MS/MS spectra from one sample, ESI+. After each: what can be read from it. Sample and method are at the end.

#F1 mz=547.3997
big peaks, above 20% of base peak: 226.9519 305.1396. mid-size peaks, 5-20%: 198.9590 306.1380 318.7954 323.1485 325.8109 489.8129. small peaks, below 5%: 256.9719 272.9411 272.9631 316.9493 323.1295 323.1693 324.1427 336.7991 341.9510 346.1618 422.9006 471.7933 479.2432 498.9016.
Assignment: Tentatively Tris(2-ethylhexyl)trimellitate, CCCCC(CC)COC(=O)c1ccc(C(=O)OCC(CC)CCCC)c(C(=O)OCC(CC)CCCC)c1 or a related isomer (C33H54O6, [M+H]+). Class: Benzene and substituted derivatives. It comes off at 4.1 min.
Structure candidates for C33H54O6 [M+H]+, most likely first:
  Tris(2-ethylhexyl)trimellitate, CCCCC(CC)COC(=O)c1ccc(C(=O)OCC(CC)CCCC)c(C(=O)OCC(CC)CCCC)c1, p=0.45
  trioctyl benzene-1,2,4-tricarboxylate, CCCCCCCCOC(=O)c1ccc(C(=O)OCCCCCCCC)c(C(=O)OCCCCCCCC)c1, p=0.04
  not listed, p=0.51
Peaks:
  305.1396 = C17H21O5+
  323.1485 = C17H23O6+

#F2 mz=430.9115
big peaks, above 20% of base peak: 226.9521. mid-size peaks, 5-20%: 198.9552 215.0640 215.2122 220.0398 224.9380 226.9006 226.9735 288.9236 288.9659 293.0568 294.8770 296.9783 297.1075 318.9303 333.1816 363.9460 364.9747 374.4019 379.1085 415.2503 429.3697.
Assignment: Ranked ion formulas (unconfirmed): C16H10BrCl2O5+ (score 0.14, explains 57%). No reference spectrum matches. It comes off at 3.2 min.

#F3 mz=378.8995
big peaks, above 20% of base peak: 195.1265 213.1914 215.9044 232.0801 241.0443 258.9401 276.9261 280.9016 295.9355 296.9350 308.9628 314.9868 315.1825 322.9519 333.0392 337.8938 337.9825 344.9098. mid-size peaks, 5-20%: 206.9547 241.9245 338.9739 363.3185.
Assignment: Neutral losses: H2S to 344.9098. No formula scored well. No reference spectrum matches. It comes off at 5.1 min.

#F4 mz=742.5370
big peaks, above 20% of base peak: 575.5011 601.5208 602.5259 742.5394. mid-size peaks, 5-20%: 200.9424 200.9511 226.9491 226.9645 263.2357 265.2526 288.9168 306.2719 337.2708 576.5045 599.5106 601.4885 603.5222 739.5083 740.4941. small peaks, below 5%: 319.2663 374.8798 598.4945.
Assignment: C41H77NO8P+; most likely C41H76NO8P as [M+H]+. No structure assigned. It comes off at 2.4 min.
Peaks:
  263.2357 = C18H31O+
  265.2526 = C18H33O+
  319.2663 = C21H35O2+
  337.2708 = C21H37O3+
  598.4945 = C35H69NO4P+
  601.4885 = C38H65O5+
  601.5208 = C39H69O4+
  602.5259 = C35H73NO4P+
  742.5394 = C41H77NO8P+ precursor

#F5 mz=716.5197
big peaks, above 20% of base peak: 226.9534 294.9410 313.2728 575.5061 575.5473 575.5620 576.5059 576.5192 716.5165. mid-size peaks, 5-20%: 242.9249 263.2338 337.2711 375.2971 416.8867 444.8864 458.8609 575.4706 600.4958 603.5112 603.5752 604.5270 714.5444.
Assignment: Best ion formula, uncertain: C39H75NO8P+. A better scan would help confirm this. It comes off at 2.5 min.

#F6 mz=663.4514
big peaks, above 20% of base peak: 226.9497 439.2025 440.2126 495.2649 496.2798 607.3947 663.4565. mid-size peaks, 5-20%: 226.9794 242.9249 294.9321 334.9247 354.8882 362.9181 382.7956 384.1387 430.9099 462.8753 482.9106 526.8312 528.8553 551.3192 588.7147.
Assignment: Best ion formula, uncertain: C42H64O4P+. This ion alone may not settle the call. It comes off at 3.0 min.
Peaks:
  439.2025 = C26H32O4P+
  495.2649 = C30H40O4P+
  607.3947 = C38H56O4P+ loss of C4H8
  663.4565 = C42H64O4P+ precursor

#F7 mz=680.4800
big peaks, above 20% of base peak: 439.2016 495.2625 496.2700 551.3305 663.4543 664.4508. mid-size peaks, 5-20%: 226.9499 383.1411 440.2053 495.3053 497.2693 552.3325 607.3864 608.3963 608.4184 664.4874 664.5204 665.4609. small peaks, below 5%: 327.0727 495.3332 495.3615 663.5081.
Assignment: Best ion formula, uncertain: C42H67NO4P+. It comes off at 3.0 min.
Peaks:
  383.1411 = C22H24O4P+
  439.2016 = C26H32O4P+
  495.2625 = C30H40O4P+
  495.3053 = C31H44O3P+
  495.3615 = C29H52O4P+
  551.3305 = C34H48O4P+
  607.3864 = C38H56O4P+ loss of C4H11N
  608.4184 = C38H59NO3P+ loss of C4H8O
  663.4543 = C42H64O4P+ loss of NH3
  664.4508 = C41H63NO4P+ loss of CH4

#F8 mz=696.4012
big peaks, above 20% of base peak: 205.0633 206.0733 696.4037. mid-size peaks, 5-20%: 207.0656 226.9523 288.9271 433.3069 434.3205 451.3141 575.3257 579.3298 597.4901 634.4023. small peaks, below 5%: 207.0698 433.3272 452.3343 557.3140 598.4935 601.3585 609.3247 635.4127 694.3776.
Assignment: Ranked ion formulas (unconfirmed): C36H58NO12+ (score 0.15, explains 83%). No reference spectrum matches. It comes off at 1.0 min.

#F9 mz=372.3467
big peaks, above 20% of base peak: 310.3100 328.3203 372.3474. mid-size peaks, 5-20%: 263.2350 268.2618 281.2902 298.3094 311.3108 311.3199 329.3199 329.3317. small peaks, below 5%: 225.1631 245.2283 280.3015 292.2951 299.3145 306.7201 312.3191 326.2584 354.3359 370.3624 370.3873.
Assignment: Ranked ion formulas (unconfirmed): C22H46NO3+ (score 0.65, explains 54%). If right, neutral C22H45NO3, [M+H]+. Under C22H46NO3+: fragments: 328.3203 C20H42NO2+, 310.3100 C20H40NO+, 298.3094 C19H40NO+, 280.3015 C19H38N+, 268.2618 C17H34NO+. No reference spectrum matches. It comes off at 1.1 min.

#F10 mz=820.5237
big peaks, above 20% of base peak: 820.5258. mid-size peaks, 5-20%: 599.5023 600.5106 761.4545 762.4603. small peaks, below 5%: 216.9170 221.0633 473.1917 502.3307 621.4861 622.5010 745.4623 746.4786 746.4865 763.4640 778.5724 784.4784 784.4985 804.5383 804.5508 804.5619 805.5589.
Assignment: Neutral losses: 2 H2O to 784.4985. No formula scored well. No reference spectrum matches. It comes off at 2.1 min.

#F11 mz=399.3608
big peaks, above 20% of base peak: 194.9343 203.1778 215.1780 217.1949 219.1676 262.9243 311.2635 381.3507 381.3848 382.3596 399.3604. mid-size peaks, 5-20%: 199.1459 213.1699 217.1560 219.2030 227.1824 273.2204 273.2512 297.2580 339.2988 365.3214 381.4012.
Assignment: Ranked ion formulas (unconfirmed): C23H47N2O3+ (score 0.53, explains 48%). If right, neutral C23H46N2O3, [M+H]+. Under C23H47N2O3+: assigned ions: 381.3507 C23H45N2O2+, 339.2988 C20H39N2O2+, 273.2512 C15H33N2O2+, 273.2204 C14H29N2O3+, 217.1949 C16H25+, 217.1560 C10H21N2O3+, 199.1459 C10H19N2O2+. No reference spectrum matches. It comes off at 2.9 min.

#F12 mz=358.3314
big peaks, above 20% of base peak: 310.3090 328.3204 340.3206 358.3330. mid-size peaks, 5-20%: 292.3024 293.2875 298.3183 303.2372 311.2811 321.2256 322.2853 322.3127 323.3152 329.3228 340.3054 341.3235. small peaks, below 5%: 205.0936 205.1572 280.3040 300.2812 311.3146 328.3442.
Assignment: Neutral losses: H2O to 340.3206, CH2O to 328.3204. Ranked ion formulas (unconfirmed): C21H44NO3+ (score 0.78, explains 55%). If right, neutral C21H43NO3, [M+H]+. Under C21H44NO3+: fragments: 340.3206 C21H42NO2+, 328.3204 C20H42NO2+, 322.3127 C21H40NO+, 310.3090 C20H40NO+, 293.2875 C20H37O+, 292.3024 C20H38N+. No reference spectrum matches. It comes off at 1.2 min.

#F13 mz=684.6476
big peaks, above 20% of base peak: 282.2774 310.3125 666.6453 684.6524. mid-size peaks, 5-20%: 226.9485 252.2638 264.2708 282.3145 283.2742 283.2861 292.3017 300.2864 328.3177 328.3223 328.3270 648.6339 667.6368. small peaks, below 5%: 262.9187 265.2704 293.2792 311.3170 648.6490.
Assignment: Ranked ion formulas (unconfirmed): C42H86NO5+ (score 0.17, explains 62%). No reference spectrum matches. It comes off at 4.7 min.

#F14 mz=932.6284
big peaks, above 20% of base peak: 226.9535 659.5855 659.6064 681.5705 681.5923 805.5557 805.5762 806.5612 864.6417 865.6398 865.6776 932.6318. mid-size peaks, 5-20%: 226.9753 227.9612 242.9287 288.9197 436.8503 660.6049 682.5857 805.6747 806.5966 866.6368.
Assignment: Best ion formula, uncertain: C49H91NO13P+. It comes off at 4.7 min.

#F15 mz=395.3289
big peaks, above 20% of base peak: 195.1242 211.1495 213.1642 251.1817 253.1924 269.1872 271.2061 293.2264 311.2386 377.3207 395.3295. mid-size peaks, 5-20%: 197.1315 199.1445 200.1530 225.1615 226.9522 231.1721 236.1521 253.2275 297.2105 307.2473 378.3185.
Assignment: Ranked ion formulas (unconfirmed): C23H43N2O3+ (score 0.88, explains 67%). If right, neutral C23H42N2O3, [M+H]+. Under C23H43N2O3+: fragment formulas: 377.3207 C23H41N2O2+, 269.1872 C14H25N2O3+, 253.2275 C15H29N2O+, 253.1924 C14H25N2O2+, 231.1721 C11H23N2O3+, 225.1615 C12H21N2O2+, 213.1642 C16H21+, 211.1495 C16H19+, 199.1445 C10H19N2O2+. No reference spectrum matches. It comes off at 1.9 min.

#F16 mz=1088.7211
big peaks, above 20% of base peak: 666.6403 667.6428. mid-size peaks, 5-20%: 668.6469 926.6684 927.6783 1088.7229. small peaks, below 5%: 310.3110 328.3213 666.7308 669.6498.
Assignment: Best ion formula, uncertain: C54H107NO18P+. Class: Sphingolipids. A better scan would help confirm this. It comes off at 2.6 min.
Structure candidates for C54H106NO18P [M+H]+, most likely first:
  MIPC t18:0/24:0, CCCCCCCCCCCCCCCCCCCCCCC(O)C(=O)NC(COP(=O)(O)OC1C(O)C(O)C(O)C(O)C1OC1OC(CO)C(O)C(O)C1O)C(O)C(O)CCCCCCCCCCCCCC, p=0.12
  not listed, p=0.88
Peaks:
  666.6403 = C42H84NO4+
  926.6684 = C48H97NO13P+
  1088.7229 = C54H107NO18P+ precursor

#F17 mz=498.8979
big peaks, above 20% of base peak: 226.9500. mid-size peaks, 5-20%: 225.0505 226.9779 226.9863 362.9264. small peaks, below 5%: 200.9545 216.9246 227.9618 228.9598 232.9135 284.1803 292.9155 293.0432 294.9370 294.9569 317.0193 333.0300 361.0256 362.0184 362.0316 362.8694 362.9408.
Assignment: Reads as inorganic or metal-containing ion. It comes off at 10.7 min.

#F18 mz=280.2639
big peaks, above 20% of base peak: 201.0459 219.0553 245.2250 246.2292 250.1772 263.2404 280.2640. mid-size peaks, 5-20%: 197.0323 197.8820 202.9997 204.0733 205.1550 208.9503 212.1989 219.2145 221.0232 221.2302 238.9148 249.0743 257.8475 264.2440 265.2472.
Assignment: Neutral losses: H2O + NH3 to 245.2250, C5H8 to 212.1989. No formula scored well. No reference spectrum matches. It comes off at 1.1 min.

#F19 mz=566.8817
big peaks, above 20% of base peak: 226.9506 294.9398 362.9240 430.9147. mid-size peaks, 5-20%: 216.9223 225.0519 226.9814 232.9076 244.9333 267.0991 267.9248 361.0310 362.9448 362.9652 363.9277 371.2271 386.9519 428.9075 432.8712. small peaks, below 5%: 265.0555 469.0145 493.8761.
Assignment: Reads as inorganic or metal-containing ion. A better scan would help confirm this. It comes off at 8.5 min.

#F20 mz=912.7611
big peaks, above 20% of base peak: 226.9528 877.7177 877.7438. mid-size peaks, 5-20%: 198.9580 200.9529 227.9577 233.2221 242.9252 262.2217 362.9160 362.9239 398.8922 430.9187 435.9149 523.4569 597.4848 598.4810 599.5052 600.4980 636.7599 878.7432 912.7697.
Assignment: Best ion formula, uncertain: C57H102NO7+. A better scan would help confirm this. Some main peaks are unassigned, so the spectrum may be mixed. It comes off at 6.5 min.

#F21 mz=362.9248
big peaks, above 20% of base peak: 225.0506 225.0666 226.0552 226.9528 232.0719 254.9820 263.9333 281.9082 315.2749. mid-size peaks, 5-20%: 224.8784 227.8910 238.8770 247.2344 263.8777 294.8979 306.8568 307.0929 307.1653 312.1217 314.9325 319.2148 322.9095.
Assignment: Neutral losses: C4H8 to 306.8568. No formula scored well. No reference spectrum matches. It comes off at 5.7 min.

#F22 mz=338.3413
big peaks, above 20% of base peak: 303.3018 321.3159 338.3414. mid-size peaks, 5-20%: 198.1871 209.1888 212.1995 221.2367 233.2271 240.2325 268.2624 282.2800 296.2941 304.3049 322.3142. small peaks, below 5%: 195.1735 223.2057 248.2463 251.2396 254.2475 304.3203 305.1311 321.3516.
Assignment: Best ion formula, uncertain: C22H44NO+. It comes off at 1.5 min.
Peaks:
  195.1735 = C13H23O+
  198.1871 = C12H24NO+
  209.1888 = C14H25O+
  212.1995 = C13H26NO+
  223.2057 = C15H27O+
  240.2325 = C15H30NO+ loss of C7H14
  251.2396 = C17H31O+ loss of C5H13N
  254.2475 = C16H32NO+ loss of C6H12
  268.2624 = C17H34NO+ loss of C5H10
  282.2800 = C18H36NO+ loss of C4H8
  296.2941 = C19H38NO+ loss of C3H6
  303.3018 = C22H39+ loss of H2O + NH3
  321.3159 = C22H41O+ loss of NH3
  322.3142 = C21H40NO+ loss of CH4
  338.3414 = C22H44NO+ precursor
